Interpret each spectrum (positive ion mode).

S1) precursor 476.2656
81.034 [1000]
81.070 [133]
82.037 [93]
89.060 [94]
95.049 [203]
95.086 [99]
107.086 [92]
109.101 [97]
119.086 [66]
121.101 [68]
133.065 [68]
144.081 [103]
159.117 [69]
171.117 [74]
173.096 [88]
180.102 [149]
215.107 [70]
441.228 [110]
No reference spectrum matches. Candidate ion formulas, none certain: C26H38NO7+ 0.23. Losses from the precursor: H2O + NH3 to 441.228. Small ions: 171.117 C13H15+, 159.117 C12H15+, 144.081 C10H10N+, 121.101 C9H13+, 119.086 C9H11+, 109.101 C8H13+, 107.086 C8H11+, 95.086 C7H11+, 95.049 C6H7O+, 89.060 C4H9O2+, 81.070 C6H9+, 81.034 C5H5O+. RT 244 s.

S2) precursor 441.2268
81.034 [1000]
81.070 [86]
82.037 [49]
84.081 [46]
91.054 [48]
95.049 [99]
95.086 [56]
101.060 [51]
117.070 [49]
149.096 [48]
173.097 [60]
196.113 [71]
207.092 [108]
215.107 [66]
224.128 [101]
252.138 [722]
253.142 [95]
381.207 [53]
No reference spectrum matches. Formula: undetermined. Small ions: 101.060 C5H9O2+, 95.086 C7H11+, 95.049 C6H7O+, 81.070 C6H9+, 81.034 C5H5O+. RT 246 s.

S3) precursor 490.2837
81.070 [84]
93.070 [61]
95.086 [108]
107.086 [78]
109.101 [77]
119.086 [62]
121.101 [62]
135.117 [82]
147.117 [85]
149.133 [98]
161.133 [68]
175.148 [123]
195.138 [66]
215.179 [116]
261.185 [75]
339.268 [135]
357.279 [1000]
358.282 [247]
Ion formula C24H44NO7S+; adduct and structure open. RT 247 s.

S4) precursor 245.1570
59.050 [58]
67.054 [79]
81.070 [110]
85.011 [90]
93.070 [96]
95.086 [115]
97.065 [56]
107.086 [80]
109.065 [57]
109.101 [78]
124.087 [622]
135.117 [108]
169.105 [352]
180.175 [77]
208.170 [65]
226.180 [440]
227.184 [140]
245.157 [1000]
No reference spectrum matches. Formula: undetermined. Small ions: 109.101 C8H13+, 97.065 C6H9O+, 95.086 C7H11+, 81.070 C6H9+, 67.054 C5H7+, 59.050 C3H7O+. RT 247 s.

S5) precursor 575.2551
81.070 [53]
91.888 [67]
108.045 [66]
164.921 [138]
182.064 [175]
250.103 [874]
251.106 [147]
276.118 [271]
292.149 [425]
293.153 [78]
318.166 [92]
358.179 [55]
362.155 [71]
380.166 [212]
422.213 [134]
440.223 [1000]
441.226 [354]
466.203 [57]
Tentatively para-Hydroxyatorvastatin, CC(C)c1c(C(=O)Nc2ccc(O)cc2)c(-c2ccccc2)c(-c2ccc(F)cc2)n1CCC(O)CC(O)CC(=O)O (C33H35FN2O6, [M+H]+). Class: Pyrroles. RT 248 s.
Peaks:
- 81.070 = C6H9+
- 108.045 = C6H6NO+
- 250.103 = C17H13FN+
- 276.118 = C19H15FN+
- 292.149 = C20H19FN+
- 318.166 = C22H21FN+
- 380.166 = C23H23FNO3+
Chance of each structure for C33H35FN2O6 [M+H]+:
- para-Hydroxyatorvastatin, CC(C)c1c(C(=O)Nc2ccc(O)cc2)c(-c2ccccc2)c(-c2ccc(F)cc2)n1CCC(O)CC(O)CC(=O)O: 55%
- ortho-Hydroxyatorvastatin, CC(C)c1c(C(=O)Nc2ccccc2O)c(-c2ccccc2)c(-c2ccc(F)cc2)n1CCC(O)CC(O)CC(=O)O: 12%
- something else: 33%

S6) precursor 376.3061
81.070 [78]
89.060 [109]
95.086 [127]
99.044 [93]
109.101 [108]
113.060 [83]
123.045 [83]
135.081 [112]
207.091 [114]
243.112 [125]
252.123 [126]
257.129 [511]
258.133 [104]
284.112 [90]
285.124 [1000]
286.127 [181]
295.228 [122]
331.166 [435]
Ion formula probably C20H42NO5+. Another ion of the same compound would help confirm this. Much of the strong signal is not assigned to this ion. RT 248 s.

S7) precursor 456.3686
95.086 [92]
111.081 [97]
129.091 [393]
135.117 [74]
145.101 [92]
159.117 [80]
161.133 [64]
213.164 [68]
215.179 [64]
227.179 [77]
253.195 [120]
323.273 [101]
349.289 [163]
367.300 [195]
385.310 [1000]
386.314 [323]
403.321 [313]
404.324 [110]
[M+NH4]+ of C26H46O5; a weak lead is CC(O)C(O)CCC(C)C1CCC2C3C(O)CC4CC(O)CCC4(C)C3CC(O)C12C or something close to it. Class: Steroids and steroid derivatives. RT 249 s.
Peaks:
- 95.086 = C7H11+
- 111.081 = C7H11O+
- 129.091 = C7H13O2+
- 135.117 = C10H15+
- 145.101 = C11H13+
- 159.117 = C12H15+
- 161.133 = C12H17+
- 213.164 = C16H21+
- 215.179 = C16H23+
- 227.179 = C17H23+
- 323.273 = C24H35+
- 367.300 = C26H39O+ (H11NO4 lost)
- 385.310 = C26H41O2+ (H9NO3 lost)
- 403.321 = C26H43O3+ (2 H2O + NH3 lost)
Chance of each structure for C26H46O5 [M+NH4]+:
- CC(O)C(O)CCC(C)C1CCC2C3C(O)CC4CC(O)CCC4(C)C3CC(O)C12C: 22%
- CC(CCC(O)CCO)C1CCC2C3C(O)CC4CC(O)CCC4(C)C3CC(O)C12C: 13%
- something else: 65%

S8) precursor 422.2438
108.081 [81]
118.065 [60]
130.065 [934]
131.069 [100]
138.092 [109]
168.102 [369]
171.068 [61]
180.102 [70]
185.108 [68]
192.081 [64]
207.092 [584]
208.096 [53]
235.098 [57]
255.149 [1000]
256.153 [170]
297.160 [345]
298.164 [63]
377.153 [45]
C25H32N3O3+; most likely C25H31N3O3 as [M+H]+. No structure assigned. A better scan would help confirm this. RT 249 s.
Peaks:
- 108.081 = C7H10N+
- 118.065 = C8H8N+
- 130.065 = C9H8N+
- 138.092 = C8H12NO+
- 168.102 = C9H14NO2+
- 180.102 = C10H14NO2+
- 185.108 = C12H13N2+
- 192.081 = C14H10N+
- 207.092 = C14H11N2+
- 255.149 = C16H19N2O+
- 297.160 = C18H21N2O2+

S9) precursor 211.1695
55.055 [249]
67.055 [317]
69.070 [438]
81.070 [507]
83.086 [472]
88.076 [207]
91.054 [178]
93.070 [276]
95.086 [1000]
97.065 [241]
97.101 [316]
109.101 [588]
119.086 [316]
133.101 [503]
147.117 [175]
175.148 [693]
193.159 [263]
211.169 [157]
Probably FA 13:1;O, C13H24O3, as [M+H-H2O]+. RT 252 s.
Peaks:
- 55.055 = C4H7+
- 67.055 = C5H7+
- 69.070 = C5H9+
- 81.070 = C6H9+
- 83.086 = C6H11+
- 91.054 = C7H7+
- 93.070 = C7H9+
- 95.086 = C7H11+
- 97.065 = C6H9O+
- 97.101 = C7H13+
- 109.101 = C8H13+
- 133.101 = C10H13+ (C3H10O2 lost)
- 147.117 = C11H15+ (C2H8O2 lost)
- 175.148 = C13H19+ (2 H2O lost)
- 193.159 = C13H21O+ (H2O lost)
- 211.169 = precursor

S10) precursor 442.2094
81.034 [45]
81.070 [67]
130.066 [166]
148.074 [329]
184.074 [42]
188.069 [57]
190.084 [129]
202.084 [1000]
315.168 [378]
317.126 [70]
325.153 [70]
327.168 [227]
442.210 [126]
C25H29N3NaO3+; most likely C25H29N3O3 as [M+Na]+. No structure assigned. A better scan would help confirm this. RT 253 s.
Peaks:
- 81.034 = C5H5O+
- 81.070 = C6H9+
- 130.066 = C9H8N+
- 148.074 = C7H11NNaO+
- 184.074 = C10H11NNaO+
- 188.069 = C9H11NNaO2+
- 190.084 = C9H13NNaO2+
- 202.084 = C10H13NNaO2+
- 315.168 = C16H24N2NaO3+
- 317.126 = C18H18N2NaO2+
- 325.153 = C17H22N2NaO3+
- 327.168 = C17H24N2NaO3+
- 442.210 = precursor

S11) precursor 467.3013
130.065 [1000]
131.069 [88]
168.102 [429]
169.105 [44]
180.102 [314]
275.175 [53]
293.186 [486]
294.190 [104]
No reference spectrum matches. Candidate ion formulas, none certain: C27H39N4O3+ 0.25. Small ions: 168.102 C9H14NO2+, 130.065 C9H8N+. RT 253 s.

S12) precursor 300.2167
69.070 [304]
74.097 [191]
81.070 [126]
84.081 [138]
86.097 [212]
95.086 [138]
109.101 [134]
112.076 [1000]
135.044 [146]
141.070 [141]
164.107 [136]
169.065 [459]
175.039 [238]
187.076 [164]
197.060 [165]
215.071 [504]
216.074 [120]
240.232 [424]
Ion formula probably C16H30NO4+. RT 253 s.
Peaks:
- 69.070 = C5H9+
- 81.070 = C6H9+
- 95.086 = C7H11+
- 109.101 = C8H13+
- 135.044 = C8H7O2+
- 141.070 = C11H9+
- 164.107 = C10H14NO+

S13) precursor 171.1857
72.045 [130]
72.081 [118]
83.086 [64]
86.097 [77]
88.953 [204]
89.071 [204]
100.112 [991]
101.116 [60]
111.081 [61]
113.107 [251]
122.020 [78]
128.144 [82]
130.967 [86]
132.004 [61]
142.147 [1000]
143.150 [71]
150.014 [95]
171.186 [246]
C10H23N2+; most likely C10H22N2 as [M+H]+. No structure assigned. RT 254 s.
Peaks:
- 72.081 = C4H10N+ (C6H13N lost)
- 83.086 = C6H11+ (C4H12N2 lost)
- 86.097 = C5H12N+ (C5H11N lost)
- 100.112 = C6H14N+ (C4H9N lost)
- 113.107 = C6H13N2+ (C4H10 lost)
- 128.144 = C8H18N+ (C2H5N lost)
- 171.186 = precursor
Chance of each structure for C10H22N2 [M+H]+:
- N,N,N',N'-tetraethylethene-1,2-diamine, CCN(C=CN(CC)CC)CC: 15%
- something else: 85%

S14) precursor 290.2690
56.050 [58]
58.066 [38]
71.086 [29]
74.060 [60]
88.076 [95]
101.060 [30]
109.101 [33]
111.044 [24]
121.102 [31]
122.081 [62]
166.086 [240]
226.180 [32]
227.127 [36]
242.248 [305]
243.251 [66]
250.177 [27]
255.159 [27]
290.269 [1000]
Ion formula C16H36NO3+; adduct and structure open. A better scan would help confirm this. RT 255 s.
Peaks:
- 56.050 = C3H6N+
- 58.066 = C3H8N+
- 71.086 = C5H11+
- 74.060 = C3H8NO+
- 88.076 = C4H10NO+
- 101.060 = C5H9O2+
- 109.101 = C8H13+
- 121.102 = C9H13+
- 122.081 = C4H12NO3+
- 242.248 = C15H32NO+ (CH4O2 lost)
- 290.269 = precursor
Chance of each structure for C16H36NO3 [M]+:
- dodecyl-hydroxy-bis(2-hydroxyethyl)azanium, CCCCCCCCCCCC[N+](O)(CCO)CCO: 30%
- CCCCCCCCCCCC[N+](CO)(CO)CCO (in silico): 4%
- something else: 66%

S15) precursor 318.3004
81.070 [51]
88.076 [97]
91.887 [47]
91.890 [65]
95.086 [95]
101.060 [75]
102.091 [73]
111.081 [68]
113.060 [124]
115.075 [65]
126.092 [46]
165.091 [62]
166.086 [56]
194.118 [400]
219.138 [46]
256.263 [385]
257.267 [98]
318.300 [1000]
Ion formula probably C18H40NO3+. RT 256 s.
Peaks:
- 81.070 = C6H9+
- 88.076 = C4H10NO+
- 95.086 = C7H11+
- 101.060 = C5H9O2+
- 102.091 = C5H12NO+
- 111.081 = C7H11O+
- 113.060 = C6H9O2+
- 115.075 = C6H11O2+
- 126.092 = C7H12NO+
- 256.263 = C16H34NO+ (C2H6O2 lost)
- 318.300 = precursor

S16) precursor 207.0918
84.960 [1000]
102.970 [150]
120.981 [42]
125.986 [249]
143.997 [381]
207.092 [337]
Reads as calcium adduct ion (CaC8H15N4+). RT 258 s.

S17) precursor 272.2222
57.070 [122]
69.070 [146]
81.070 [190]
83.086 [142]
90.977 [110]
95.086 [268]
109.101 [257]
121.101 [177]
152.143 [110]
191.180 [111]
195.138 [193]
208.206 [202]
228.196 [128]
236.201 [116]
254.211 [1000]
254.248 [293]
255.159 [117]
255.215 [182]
[M+H]+ of C15H29NO3; a weak lead is Gly-C13:0, CCCCCCCCCCCCC(=O)NCC(=O)O or something close to it. RT 261 s.
Peaks:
- 57.070 = C4H9+
- 69.070 = C5H9+
- 81.070 = C6H9+
- 83.086 = C6H11+
- 95.086 = C7H11+
- 109.101 = C8H13+
- 121.101 = C9H13+
- 152.143 = C10H18N+
- 191.180 = C14H23+ (CH7NO3 lost)
- 195.138 = C12H19O2+ (C3H11NO lost)
- 208.206 = C14H26N+ (CH2O2 + H2O lost)
- 228.196 = C13H26NO2+ (C2H4O lost)
- 236.201 = C15H26NO+ (2 H2O lost)
- 254.211 = C15H28NO2+ (H2O lost)

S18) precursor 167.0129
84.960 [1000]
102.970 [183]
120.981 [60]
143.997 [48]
Reads as inorganic or metal-containing ion. RT 262 s.

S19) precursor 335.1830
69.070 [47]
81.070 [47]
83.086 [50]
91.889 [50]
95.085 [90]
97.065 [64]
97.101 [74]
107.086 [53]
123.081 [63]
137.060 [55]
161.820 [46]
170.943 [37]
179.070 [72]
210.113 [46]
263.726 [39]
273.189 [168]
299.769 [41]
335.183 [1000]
Ion formula probably C17H28NaO5+. Another ion of the same compound would help confirm this. RT 262 s.

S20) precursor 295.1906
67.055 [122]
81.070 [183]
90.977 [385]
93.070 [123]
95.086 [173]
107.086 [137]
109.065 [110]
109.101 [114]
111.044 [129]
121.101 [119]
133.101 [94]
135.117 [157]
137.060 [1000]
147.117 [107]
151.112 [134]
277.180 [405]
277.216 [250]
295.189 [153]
[M+H]+ of C17H26O4; a weak lead is 6-Gingerol, CCCCCC(O)CC(=O)CCc1ccc(O)c(OC)c1 or something close to it. RT 262 s.
Peaks:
- 67.055 = C5H7+
- 81.070 = C6H9+
- 93.070 = C7H9+
- 95.086 = C7H11+
- 107.086 = C8H11+
- 109.065 = C7H9O+
- 109.101 = C8H13+
- 111.044 = C6H7O2+
- 121.101 = C9H13+
- 133.101 = C10H13+
- 135.117 = C10H15+
- 137.060 = C8H9O2+
- 147.117 = C11H15+
- 151.112 = C10H15O+
- 277.180 = C17H25O3+ (H2O lost)
- 295.189 = precursor
Chance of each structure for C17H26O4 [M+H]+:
- 6-Gingerol, CCCCCC(O)CC(=O)CCc1ccc(O)c(OC)c1: 18%
- Nordihydrocapsiate, COc1cc(COC(=O)CCCCCC(C)C)ccc1O: 4%
- something else: 78%

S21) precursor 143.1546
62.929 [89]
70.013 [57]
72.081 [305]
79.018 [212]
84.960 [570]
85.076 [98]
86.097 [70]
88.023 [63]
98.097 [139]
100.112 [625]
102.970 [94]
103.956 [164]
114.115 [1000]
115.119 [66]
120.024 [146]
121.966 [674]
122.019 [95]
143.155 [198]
C8H19N2+; most likely C8H18N2 as [M+H]+. No structure assigned. RT 265 s.
Peaks:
- 72.081 = C4H10N+ (C4H9N lost)
- 85.076 = C4H9N2+ (C4H10 lost)
- 86.097 = C5H12N+ (C3H7N lost)
- 98.097 = C6H12N+ (C2H7N lost)
- 100.112 = C6H14N+ (C2H5N lost)
- 143.155 = precursor

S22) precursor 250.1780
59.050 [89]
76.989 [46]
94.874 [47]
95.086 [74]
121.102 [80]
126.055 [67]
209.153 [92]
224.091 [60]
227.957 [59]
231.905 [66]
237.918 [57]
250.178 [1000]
Ion formula C13H25NNaO2+; adduct and structure open. Another ion of the same compound would help confirm this. RT 267 s.

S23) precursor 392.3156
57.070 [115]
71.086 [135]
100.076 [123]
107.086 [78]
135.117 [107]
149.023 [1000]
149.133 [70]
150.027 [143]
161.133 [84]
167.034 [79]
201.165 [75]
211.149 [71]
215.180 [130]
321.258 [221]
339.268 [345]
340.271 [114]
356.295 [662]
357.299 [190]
[M+H]+ of C24H41NO3; a weak lead is CC(CCC(N)=O)C1CCC2C3CCC4CC(O)CCC4(C)C3CC(O)C12C or something close to it. Class: Steroids and steroid derivatives. RT 268 s.
Peaks:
- 57.070 = C4H9+
- 71.086 = C5H11+
- 100.076 = C5H10NO+
- 107.086 = C8H11+
- 135.117 = C10H15+
- 149.023 = C8H5O3+
- 149.133 = C11H17+
- 161.133 = C12H17+
- 201.165 = C15H21+
- 211.149 = C16H19+
- 215.180 = C16H23+
- 321.258 = C24H33+ (H9NO3 lost)
- 339.268 = C24H35O+ (2 H2O + NH3 lost)
- 356.295 = C24H38NO+ (2 H2O lost)
Chance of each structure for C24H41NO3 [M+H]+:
- CC(CCC(N)=O)C1CCC2C3CCC4CC(O)CCC4(C)C3CC(O)C12C: 38%
- CC(CCC(N)=O)C1CCC2C3C(O)CC4CC(O)CCC4(C)C3CCC12C: 11%
- something else: 51%

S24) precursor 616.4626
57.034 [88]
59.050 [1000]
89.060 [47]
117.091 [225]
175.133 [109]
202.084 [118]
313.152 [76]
Tentatively PPG (10), CC(O)COC(C)COC(C)COC(C)COC(C)COC(C)COC(C)COC(C)COC(C)COC(C)CO (C30H62O11, [M+NH4]+). Class: Organooxygen compounds. RT 268 s.
Peaks:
- 57.034 = C3H5O+
- 59.050 = C3H7O+
- 89.060 = C4H9O2+
- 117.091 = C6H13O2+
- 175.133 = C9H19O3+
Chance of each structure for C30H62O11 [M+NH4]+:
- PPG (10), CC(O)COC(C)COC(C)COC(C)COC(C)COC(C)COC(C)COC(C)COC(C)COC(C)CO: 64%
- CC(O)COC(C)COC(C)COC(C)COC(C)COCC(C)OCC(C)OCC(C)OCC(C)OCC(C)O: 9%
- something else: 27%

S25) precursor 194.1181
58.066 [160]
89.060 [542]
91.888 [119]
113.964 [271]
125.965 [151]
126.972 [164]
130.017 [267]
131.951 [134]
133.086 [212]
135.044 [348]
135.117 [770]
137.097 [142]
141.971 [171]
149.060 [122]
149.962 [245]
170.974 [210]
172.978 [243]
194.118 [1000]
Ion formula probably C11H16NO2+. The call may need more than this one scan. RT 268 s.

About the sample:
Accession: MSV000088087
